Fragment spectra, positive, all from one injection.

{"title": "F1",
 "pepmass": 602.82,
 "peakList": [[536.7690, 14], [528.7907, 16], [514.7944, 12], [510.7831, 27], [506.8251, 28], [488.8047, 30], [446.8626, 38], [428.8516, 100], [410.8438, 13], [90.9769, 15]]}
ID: Reads as inorganic or metal-containing ion. Estimated probability 0.65. It comes off at 3.7 min.

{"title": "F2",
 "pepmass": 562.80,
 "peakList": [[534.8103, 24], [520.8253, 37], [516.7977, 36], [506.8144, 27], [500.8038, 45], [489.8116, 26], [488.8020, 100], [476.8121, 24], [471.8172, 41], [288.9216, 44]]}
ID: No confident formula. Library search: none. It comes off at 3.8 min.

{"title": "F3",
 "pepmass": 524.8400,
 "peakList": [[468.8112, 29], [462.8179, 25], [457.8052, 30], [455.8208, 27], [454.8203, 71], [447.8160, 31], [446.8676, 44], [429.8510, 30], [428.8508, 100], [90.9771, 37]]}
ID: Reads as inorganic or metal-containing ion. Estimated probability 0.65. It comes off at 3.8 min.

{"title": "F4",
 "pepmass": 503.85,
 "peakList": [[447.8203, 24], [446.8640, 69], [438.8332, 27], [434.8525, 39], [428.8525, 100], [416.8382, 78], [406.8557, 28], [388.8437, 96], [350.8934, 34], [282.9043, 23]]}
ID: Reads as inorganic or metal-containing ion. Estimated probability 0.80. It comes off at 3.9 min.

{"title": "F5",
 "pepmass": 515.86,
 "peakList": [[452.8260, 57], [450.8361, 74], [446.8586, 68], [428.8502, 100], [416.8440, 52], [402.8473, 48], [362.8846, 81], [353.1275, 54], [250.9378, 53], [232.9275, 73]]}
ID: Reads as inorganic or metal-containing ion. Estimated probability 0.80. It comes off at 3.9 min.

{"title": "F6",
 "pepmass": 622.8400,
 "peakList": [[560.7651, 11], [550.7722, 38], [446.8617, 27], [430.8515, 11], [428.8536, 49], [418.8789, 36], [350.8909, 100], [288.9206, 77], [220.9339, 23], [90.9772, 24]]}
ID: Reads as inorganic or metal-containing ion. Estimated probability 0.80. It comes off at 4.0 min.

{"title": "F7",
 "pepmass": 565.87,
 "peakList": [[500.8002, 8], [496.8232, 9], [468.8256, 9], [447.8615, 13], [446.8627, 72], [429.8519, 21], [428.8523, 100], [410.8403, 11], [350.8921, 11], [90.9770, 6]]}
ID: Reads as inorganic or metal-containing ion. Estimated probability 0.80. It comes off at 4.0 min.

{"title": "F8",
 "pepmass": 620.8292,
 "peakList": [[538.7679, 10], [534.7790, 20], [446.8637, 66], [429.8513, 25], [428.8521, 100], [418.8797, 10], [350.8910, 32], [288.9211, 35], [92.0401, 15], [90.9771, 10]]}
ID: Reads as inorganic or metal-containing ion. Estimated probability 0.80. It comes off at 4.0 min.

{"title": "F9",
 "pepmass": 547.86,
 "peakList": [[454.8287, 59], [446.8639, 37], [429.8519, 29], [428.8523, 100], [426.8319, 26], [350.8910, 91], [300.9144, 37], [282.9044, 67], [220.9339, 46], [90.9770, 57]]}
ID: Reads as inorganic or metal-containing ion. Estimated probability 0.80. It comes off at 4.0 min.

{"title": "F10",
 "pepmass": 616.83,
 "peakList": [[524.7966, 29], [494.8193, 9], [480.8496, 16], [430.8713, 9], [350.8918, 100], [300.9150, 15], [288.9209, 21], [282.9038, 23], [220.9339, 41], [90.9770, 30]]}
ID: Reads as inorganic or metal-containing ion. Estimated probability 0.80. It comes off at 4.0 min.

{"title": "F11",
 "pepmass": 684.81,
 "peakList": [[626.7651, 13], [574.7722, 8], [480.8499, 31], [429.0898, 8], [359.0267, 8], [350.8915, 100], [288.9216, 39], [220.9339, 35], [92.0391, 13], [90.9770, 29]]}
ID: Reads as inorganic or metal-containing ion. Estimated probability 0.80. It comes off at 4.1 min.

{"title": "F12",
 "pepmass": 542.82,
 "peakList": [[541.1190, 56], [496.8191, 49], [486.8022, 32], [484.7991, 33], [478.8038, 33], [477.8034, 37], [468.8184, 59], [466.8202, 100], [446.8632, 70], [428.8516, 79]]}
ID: Reads as inorganic or metal-containing ion. Estimated probability 0.80. It comes off at 4.1 min.

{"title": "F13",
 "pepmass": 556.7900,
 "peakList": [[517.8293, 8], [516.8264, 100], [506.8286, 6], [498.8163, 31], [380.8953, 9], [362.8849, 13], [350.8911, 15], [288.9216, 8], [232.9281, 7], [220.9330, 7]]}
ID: Reads as inorganic or metal-containing ion. Estimated probability 0.80. It comes off at 4.2 min.

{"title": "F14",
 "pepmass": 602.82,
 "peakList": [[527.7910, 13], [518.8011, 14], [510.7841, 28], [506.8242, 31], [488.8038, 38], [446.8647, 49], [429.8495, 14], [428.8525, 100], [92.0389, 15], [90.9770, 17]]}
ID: Reads as inorganic or metal-containing ion. Estimated probability 0.65. It comes off at 4.2 min.

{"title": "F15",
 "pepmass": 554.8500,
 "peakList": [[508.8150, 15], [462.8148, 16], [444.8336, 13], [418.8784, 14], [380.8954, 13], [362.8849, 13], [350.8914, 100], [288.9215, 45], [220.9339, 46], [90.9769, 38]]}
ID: Reads as inorganic or metal-containing ion. Estimated probability 0.80. It comes off at 4.2 min.

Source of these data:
Source: Nostoc punctiforme
Acquired on: Q Exactive
Preparation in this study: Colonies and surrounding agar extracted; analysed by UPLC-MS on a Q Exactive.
Genotype: pks2 knockout
Strain: ATCC 29133 (PCC 73102)
Extract: colony and surrounding agar
Data set: Nostoc punctiforme ATCC 29133
Accession: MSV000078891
